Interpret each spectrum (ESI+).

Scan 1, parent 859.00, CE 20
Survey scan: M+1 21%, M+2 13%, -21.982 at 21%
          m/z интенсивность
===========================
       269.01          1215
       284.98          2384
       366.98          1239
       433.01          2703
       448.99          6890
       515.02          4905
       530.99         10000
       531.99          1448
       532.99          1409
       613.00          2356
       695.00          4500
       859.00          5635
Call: Probably not a sample metabolite as such: salt cluster ion, C18H30O22PNa10+. A better scan would help confirm this. Confidence 0.88. Retention time: 1079 s.

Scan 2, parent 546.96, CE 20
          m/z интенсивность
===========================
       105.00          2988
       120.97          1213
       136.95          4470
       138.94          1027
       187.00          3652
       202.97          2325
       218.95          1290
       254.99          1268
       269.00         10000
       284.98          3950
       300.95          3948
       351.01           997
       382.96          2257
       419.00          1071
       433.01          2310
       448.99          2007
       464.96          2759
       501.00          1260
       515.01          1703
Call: Reads as inorganic or metal-containing ion. A better scan would help confirm this. Confidence 0.77. Retention time: 1079 s.

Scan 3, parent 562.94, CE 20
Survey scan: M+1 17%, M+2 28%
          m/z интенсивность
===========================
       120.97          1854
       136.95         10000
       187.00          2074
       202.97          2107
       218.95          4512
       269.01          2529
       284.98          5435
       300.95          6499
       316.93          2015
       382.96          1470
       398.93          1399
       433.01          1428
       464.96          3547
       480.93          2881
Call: Reads as inorganic or metal-containing ion. A better scan would help confirm this. Confidence 0.78. Retention time: 1090 s.

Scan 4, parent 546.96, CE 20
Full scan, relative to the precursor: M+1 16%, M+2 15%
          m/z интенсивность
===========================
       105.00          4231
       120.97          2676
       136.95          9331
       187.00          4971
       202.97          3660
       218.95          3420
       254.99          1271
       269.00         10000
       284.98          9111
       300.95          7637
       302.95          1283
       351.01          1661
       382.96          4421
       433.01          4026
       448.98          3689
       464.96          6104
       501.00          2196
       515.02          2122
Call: Reads as inorganic or metal-containing ion. A better scan would help confirm this. Confidence 0.74. Retention time: 1080 s.

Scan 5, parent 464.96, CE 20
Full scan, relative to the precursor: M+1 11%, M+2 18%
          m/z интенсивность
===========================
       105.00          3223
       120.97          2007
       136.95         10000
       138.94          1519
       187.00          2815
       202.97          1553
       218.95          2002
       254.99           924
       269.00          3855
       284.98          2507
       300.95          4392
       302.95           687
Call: Reads as inorganic or metal-containing ion. A better scan would help confirm this. Confidence 0.77. Retention time: 1081 s.

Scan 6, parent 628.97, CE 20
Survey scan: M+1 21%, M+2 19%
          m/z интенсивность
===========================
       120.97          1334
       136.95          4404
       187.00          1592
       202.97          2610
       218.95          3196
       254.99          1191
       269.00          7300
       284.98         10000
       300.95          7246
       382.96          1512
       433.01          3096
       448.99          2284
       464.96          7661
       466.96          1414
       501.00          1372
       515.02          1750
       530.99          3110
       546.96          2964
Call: Reads as inorganic or metal-containing ion. A better scan would help confirm this. Confidence 0.78. Retention time: 1081 s.

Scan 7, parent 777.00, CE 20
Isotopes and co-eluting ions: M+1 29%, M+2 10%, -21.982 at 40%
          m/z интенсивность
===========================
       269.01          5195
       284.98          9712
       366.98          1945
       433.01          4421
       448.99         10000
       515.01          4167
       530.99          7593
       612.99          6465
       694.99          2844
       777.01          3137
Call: Probably not a sample metabolite as such: salt cluster ion, C16H27O20PNa9+. A better scan would help confirm this. Confidence 0.83. Retention time: 1076 s.

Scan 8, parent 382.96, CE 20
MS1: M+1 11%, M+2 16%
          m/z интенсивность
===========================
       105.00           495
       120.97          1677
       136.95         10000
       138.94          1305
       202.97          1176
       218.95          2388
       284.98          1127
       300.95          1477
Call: Reads as inorganic or metal-containing ion. A better scan would help confirm this. Confidence 0.78. Retention time: 1084 s.

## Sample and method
Source: Homo sapiens
Instrument: Bruker Impact II QqTOF
Run details: clinical group: compensated NAFLD-related cirrhosis; material: serum; method: HILIC; SeQuant ZIC-pHILIC Column; Bruker Impact II QqTOF; chromatography: HILIC; SeQuant ZIC-pHILIC Column
Title: Cirrhosis-related metabolomics study
Repository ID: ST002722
